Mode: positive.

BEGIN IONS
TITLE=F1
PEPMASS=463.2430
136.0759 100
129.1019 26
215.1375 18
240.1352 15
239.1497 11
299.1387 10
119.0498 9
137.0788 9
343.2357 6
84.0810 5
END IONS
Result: Low-mass fragments fit 136.0759 C8H10NO+, 84.0810 C5H10N+. Often a marker: 136.0759 (tyrosine immonium); isomers are possible. Eluted at 124 s.

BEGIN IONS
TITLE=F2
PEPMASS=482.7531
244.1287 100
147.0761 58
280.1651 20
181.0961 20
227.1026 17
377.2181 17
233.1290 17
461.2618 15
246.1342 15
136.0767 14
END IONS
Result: Low-mass fragments fit 147.0761 C5H11N2O3+. Eluted at 167 s.

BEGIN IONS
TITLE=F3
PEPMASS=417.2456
417.2450 100 C17H33N6O6+ (precursor)
304.1609 58 C11H22N5O5+
241.1296 49 C10H17N4O3+
400.2193 27 C17H30N5O6+ (NH3 lost)
287.1348 24 C11H19N4O5+
112.0875 20 C5H10N3+
199.1076 13 C9H15N2O3+
243.1333 12
157.1082 9 C6H13N4O+
140.0817 8 C6H10N3O+
END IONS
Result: Tentatively Arg-Glu-Ile, CCC(C)C(NC(=O)C(CCC(=O)O)NC(=O)C(N)CCCN=C(N)N)C(=O)O or a related isomer (C17H32N6O6, [M+H]+). Class: Polypeptides. (p = 0.51). Eluted at 28 s.
Possible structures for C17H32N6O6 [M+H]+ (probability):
Arg-Glu-Ile, CCC(C)C(NC(=O)C(CCC(=O)O)NC(=O)C(N)CCCN=C(N)N)C(=O)O 16%
Arg-Glu-Leu, CC(C)CC(NC(=O)C(CCC(=O)O)NC(=O)C(N)CCCN=C(N)N)C(=O)O 10%
none of these 74%

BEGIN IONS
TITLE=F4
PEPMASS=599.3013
599.3010 100 C24H44N6NaO10+ (precursor)
500.2316 28 C19H35N5NaO9+ (C5H9NO lost)
501.2353 8
456.2076 6
555.2772 5
581.2878 4
527.2115 4
429.1960 4
454.2311 3
556.2747 3
END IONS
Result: Tentatively CC(NC(=O)C(NC(=O)C(CO)NC(=O)C(NC(=O)C(N)C(C)C)C(C)O)C(C)O)C(=O)NC(C(=O)O)C(C)C or a related isomer (C24H44N6O10, [M+Na]+). Class: Carboxylic acids and derivatives. (p = 0.50). Eluted at 66 s.
Possible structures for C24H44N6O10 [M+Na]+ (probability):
CC(NC(=O)C(NC(=O)C(CO)NC(=O)C(NC(=O)C(N)C(C)C)C(C)O)C(C)O)C(=O)NC(C(=O)O)C(C)C 13%
none of these 87%

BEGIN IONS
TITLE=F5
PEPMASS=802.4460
802.4456 100 C38H60N9O10+ (precursor)
244.1293 85 C10H18N3O4+
504.2455 35 C24H34N5O7+
559.3244 21
299.2071 10 C14H27N4O3+
245.1315 10
505.2484 10
560.3265 8
261.1216 7 C10H13N8O+
407.1941 7
END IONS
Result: Tentatively CC(NC(=O)C(N)CCCCN)C(=O)NC(C(=O)N1CCCC1C(=O)NC(Cc1ccc(O)cc1)C(=O)N1CCCC1C(=O)NC(CCC(N)=O)C(=O)O)C(C)C or a related isomer (C38H59N9O10, [M+H]+). (p = 0.52). Eluted at 169 s.
Possible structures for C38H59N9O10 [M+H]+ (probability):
CC(NC(=O)C(N)CCCCN)C(=O)NC(C(=O)N1CCCC1C(=O)NC(Cc1ccc(O)cc1)C(=O)N1CCCC1C(=O)NC(CCC(N)=O)C(=O)O)C(C)C 52%
CC(N)C(=O)NC(CCCCN)C(=O)NC(C(=O)N1CCCC1C(=O)NC(Cc1ccc(O)cc1)C(=O)N1CCCC1C(=O)NC(CCC(N)=O)C(=O)O)C(C)C (in silico) 4%
none of these 44%

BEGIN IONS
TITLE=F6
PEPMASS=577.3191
201.1228 100 C9H17N2O3+
171.0770 97 C7H11N2O3+
173.1283 77 C8H17N2O2+
371.1923 77
242.1140 72 C10H16N3O4+
189.1234 71 C8H17N2O3+
270.1441 68 C12H20N3O4+
173.0924 64 C7H13N2O3+
343.1618 58 C14H23N4O6+
272.1236 57 C11H18N3O5+
END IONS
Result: [M+H]+ of C24H44N6O10; probably CC(NC(=O)C(NC(=O)C(CO)NC(=O)C(NC(=O)C(N)C(C)C)C(C)O)C(C)O)C(=O)NC(C(=O)O)C(C)C or a near isomer. Class: Carboxylic acids and derivatives. (p = 0.71). Eluted at 65 s.
Possible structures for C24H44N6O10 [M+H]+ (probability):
CC(NC(=O)C(NC(=O)C(CO)NC(=O)C(NC(=O)C(N)C(C)C)C(C)O)C(C)O)C(=O)NC(C(=O)O)C(C)C 71%
none of these 29%

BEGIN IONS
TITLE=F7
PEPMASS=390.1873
102.0554 100 C4H8NO2+
231.0969 94 C9H15N2O5+
167.0812 80 C8H11N2O2+
132.1022 76 C6H14NO2+
84.0456 73
243.1338 62 C11H19N2O4+
197.1283 61 C10H17N2O2+
195.0767 57 C9H11N2O3+
213.0868 52 C9H13N2O4+
129.0658 33 C5H9N2O2+
END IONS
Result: Tentatively Glu-Glu-Ile, CCC(C)C(NC(=O)C(CCC(=O)O)NC(=O)C(N)CCC(=O)O)C(=O)O or a related isomer (C16H27N3O8, [M+H]+). (p = 0.52). Eluted at 66 s.
Possible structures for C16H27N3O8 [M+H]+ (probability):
Glu-Glu-Leu, CC(C)CC(NC(=O)C(CCC(=O)O)NC(=O)C(N)CCC(=O)O)C(=O)O 30%
Glu-Glu-Ile, CCC(C)C(NC(=O)C(CCC(=O)O)NC(=O)C(N)CCC(=O)O)C(=O)O 8%
none of these 62%

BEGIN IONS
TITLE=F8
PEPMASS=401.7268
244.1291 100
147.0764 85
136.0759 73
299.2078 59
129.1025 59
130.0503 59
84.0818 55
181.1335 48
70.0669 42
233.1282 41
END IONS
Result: Low-mass fragments fit 147.0764 C5H11N2O3+, 136.0759 C8H10NO+, 130.0503 C5H8NO3+, 129.1025 C6H13N2O+. Often a marker: 136.0759 (tyrosine immonium); isomers are possible. Eluted at 170 s.

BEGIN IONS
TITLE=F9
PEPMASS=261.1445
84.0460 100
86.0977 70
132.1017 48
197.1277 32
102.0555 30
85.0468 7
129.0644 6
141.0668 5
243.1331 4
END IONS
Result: The ion is C11H21N2O5+. Another ion of the same compound would help confirm this. Eluted at 37 s.

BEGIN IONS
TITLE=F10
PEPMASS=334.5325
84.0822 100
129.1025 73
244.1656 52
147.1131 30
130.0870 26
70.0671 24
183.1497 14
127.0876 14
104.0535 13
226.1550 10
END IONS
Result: Low-mass fragments fit 130.0870 C6H12NO2+, 129.1025 C6H13N2O+. Eluted at 25 s.

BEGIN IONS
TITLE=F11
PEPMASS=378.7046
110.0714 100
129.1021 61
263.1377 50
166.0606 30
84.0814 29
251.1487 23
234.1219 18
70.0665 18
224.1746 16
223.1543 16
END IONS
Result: Low-mass fragments fit 110.0714 C5H8N3+, 84.0814 C5H10N+. Often a marker: 110.0714 (histidine immonium), 84.0814 (lysine or pipecolate immonium); isomers are possible. Eluted at 191 s.

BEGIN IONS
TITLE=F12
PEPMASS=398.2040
110.0718 100 C5H8N3+
223.1561 43 C11H19N4O+
178.1339 38 C10H16N3+
251.1508 19 C12H19N4O2+
398.2027 7 C17H28N5O6+ (precursor)
138.0674 6
148.0604 5 C5H10NO4+
362.1808 4 C17H24N5O4+ (2 H2O lost)
206.1288 4 C11H16N3O+
224.1565 4
END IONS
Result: Tentatively CCC(C)C(NC(=O)C(N)Cc1cnc[nH]1)C(=O)NC(CCC(=O)O)C(=O)O or a related isomer (C17H27N5O6, [M+H]+). (p = 0.52). Eluted at 20 s.
Possible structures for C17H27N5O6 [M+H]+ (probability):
CCC(C)C(NC(=O)C(N)Cc1cnc[nH]1)C(=O)NC(CCC(=O)O)C(=O)O 40%
CC(C)CC(NC(=O)C(N)Cc1cnc[nH]1)C(=O)NC(CCC(=O)O)C(=O)O 8%
none of these 52%

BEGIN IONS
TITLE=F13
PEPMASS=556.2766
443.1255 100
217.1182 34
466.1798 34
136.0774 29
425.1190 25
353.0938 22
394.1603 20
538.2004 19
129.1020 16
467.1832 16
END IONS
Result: Ion formula probably C28H38N5O7+. A better scan would help confirm this. Eluted at 184 s.

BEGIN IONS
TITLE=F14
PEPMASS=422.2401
339.1541 100 C14H21N5O5+•
230.1383 85 C11H20NO4+
212.1283 66 C11H18NO3+
387.1757 38
164.1060 38 C8H12N4+•
129.1023 35 C6H13N2O+
130.0495 20 C5H8NO3+
147.0781 18
226.0708 18 C10H12NO5+
340.1572 16
END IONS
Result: Ion formula probably C20H32N5O5+. The call may need more than this one scan. (p = 0.56). Eluted at 22 s.

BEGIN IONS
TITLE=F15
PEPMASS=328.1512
184.0734 100 C5H15NO4P+
196.0824 30
104.1084 28
125.0000 27 C2H6O4P+
145.0873 20
132.0815 10 C9H10N+
264.1209 9
86.0980 9
244.0956 8 C7H19NO6P+ (C5H8O lost)
166.0611 8
END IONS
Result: Ion formula probably C12H27NO7P+. (p = 0.54). Eluted at 35 s.
Possible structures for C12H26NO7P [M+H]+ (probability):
PC(O-2:0/2:0), CCOCC(COP(=O)([O-])OCC[N+](C)(C)C)OC(C)=O 21%
none of these 79%

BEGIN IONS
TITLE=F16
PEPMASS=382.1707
136.0755 100 C8H10NO+
129.1018 50
220.1179 47 C9H18NO5+
202.1077 25 C9H16NO4+
215.1393 21
252.0743 20
240.1317 18
91.0547 17 C7H7+
110.0718 16
184.0987 16
END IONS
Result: Tentatively CC(C)(COC1OC(CO)C(O)C(O)C1O)C(O)C(=O)NCCC(=O)O or a related isomer (C15H27NO10, [M+H]+). Class: Fatty Acyls. A better scan would help confirm this. (p = 0.52). Eluted at 32 s.
Possible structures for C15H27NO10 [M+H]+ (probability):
CC(C)(COC1OC(CO)C(O)C(O)C1O)C(O)C(=O)NCCC(=O)O 22%
none of these 78%

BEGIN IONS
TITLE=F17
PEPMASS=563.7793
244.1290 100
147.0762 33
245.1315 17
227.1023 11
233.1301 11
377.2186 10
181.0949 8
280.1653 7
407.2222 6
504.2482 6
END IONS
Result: Low-mass fragments fit 147.0762 C5H11N2O3+. Eluted at 169 s.

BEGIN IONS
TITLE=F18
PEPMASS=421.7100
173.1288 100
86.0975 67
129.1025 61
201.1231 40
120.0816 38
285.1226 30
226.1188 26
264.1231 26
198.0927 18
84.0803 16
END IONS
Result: Low-mass fragments fit 173.1288 C8H17N2O2+, 129.1025 C6H13N2O+, 120.0816 C8H10N+, 84.0803 C5H10N+. Often a marker: 120.0816 (phenylalanine immonium), 84.0803 (lysine or pipecolate immonium); isomers are possible. Eluted at 188 s.

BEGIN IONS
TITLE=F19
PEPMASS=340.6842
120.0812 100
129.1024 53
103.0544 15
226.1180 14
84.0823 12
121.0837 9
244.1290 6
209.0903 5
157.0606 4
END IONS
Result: Low-mass fragments fit 129.1024 C6H13N2O+, 120.0812 C8H10N+, 103.0544 C8H7+. Often a marker: 120.0812 (phenylalanine immonium); isomers are possible. Eluted at 186 s.

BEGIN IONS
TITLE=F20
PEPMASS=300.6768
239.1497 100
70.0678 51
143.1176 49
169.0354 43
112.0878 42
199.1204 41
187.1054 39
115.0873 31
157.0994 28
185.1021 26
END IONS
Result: Not annotated. Eluted at 26 s.

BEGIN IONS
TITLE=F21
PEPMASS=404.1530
404.1531 100 C15H27NNaO10+ (precursor)
242.0985 32
287.1086 19
138.0550 5 C7H8NO2+
129.1019 4
333.1126 4
243.1016 4
182.0809 3 C9H12NO3+
288.1155 3
84.0452 3 C4H6NO+
END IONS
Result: Tentatively CC(C)(COC1OC(CO)C(O)C(O)C1O)C(O)C(=O)NCCC(=O)O or a related isomer (C15H27NO10, [M+Na]+). Another ion of the same compound would help confirm this. (p = 0.53). Eluted at 32 s.

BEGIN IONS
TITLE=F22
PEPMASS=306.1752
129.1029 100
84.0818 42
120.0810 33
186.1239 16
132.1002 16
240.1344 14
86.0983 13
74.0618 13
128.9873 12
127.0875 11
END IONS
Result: Low-mass fragments fit 120.0810 C8H10N+. Often a marker: 120.0810 (phenylalanine immonium); isomers are possible. Eluted at 58 s.

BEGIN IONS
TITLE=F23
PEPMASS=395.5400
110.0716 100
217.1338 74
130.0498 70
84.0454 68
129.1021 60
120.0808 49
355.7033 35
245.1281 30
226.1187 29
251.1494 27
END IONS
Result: Low-mass fragments fit 130.0498 C5H8NO3+, 129.1021 C6H13N2O+, 120.0808 C8H10N+. Often a marker: 120.0808 (phenylalanine immonium); isomers are possible. Eluted at 188 s.

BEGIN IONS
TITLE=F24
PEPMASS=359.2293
86.0976 100
133.0611 56 C4H9N2O3+
199.1812 36 C11H23N2O+
246.1450 20 C10H20N3O4+
229.1188 17 C10H17N2O4+
227.1761 7 C12H23N2O2+
END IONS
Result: The ion is C16H31N4O5+. Class: Polypeptides. (p = 1.00). Eluted at 49 s.

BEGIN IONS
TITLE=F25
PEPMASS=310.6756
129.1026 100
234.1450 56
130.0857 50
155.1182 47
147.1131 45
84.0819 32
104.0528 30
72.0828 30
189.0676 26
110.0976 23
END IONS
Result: Unassigned. Eluted at 55 s.

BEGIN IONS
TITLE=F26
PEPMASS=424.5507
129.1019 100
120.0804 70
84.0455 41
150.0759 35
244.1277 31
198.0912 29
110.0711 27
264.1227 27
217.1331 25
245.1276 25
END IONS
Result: Low-mass fragments fit 120.0804 C8H10N+, 110.0711 C5H8N3+. Often a marker: 120.0804 (phenylalanine immonium), 110.0711 (histidine immonium); isomers are possible. Eluted at 188 s.

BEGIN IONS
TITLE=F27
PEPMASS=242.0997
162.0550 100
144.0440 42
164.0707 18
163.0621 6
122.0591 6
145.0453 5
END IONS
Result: The ion is C9H17NNaO5+. Another ion of the same compound would help confirm this. Eluted at 34 s.

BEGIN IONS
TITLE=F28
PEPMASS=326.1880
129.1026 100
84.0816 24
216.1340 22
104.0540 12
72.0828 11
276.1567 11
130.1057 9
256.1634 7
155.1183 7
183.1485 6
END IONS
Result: Low-mass fragments fit 155.1183 C8H15N2O+, 129.1026 C6H13N2O+. Eluted at 164 s.

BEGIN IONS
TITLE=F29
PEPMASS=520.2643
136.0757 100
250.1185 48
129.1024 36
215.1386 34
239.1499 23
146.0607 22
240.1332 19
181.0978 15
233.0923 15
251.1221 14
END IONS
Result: Low-mass fragments fit 136.0757 C8H10NO+, 129.1024 C6H13N2O+. Often a marker: 136.0757 (tyrosine immonium); isomers are possible. Eluted at 180 s.

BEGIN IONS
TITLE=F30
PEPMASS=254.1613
195.1130 100 C10H15N2O2+ (CH5N3 lost)
167.1179 27 C9H15N2O+ (C2H5N3O lost)
125.0712 22 C6H9N2O+
254.1611 9 C11H20N5O2+ (precursor)
98.0610 9 C5H8NO+
196.1159 8
END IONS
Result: Tentatively Verpacamide A, NC(N)=NCCCC1NC(=O)C2CCCN2C1=O or a related isomer (C11H19N5O2, [M+H]+). (p = 0.68). Eluted at 23 s.
Possible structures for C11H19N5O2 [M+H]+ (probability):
Verpacamide A, NC(N)=NCCCC1NC(=O)C2CCCN2C1=O 68%
none of these 32%

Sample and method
Species: Bos taurus (cow) with fermenting bacteria
Mass spectrometer: maXis
Preparation in this study: Ethanol-water extraction (FoodOmics protocol); C18 reverse-phase UHPLC, Bruker maXis Impact HD, ESI positive, MS and MS/MS; sulfadimethoxine internal standard.
Method: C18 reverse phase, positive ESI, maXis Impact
Material: yogurt
Brand: Kroger
Extract: ethanol-water (19:1)
Study: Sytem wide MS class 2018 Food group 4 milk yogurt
Tags: yogurt, milk, food, GFOP
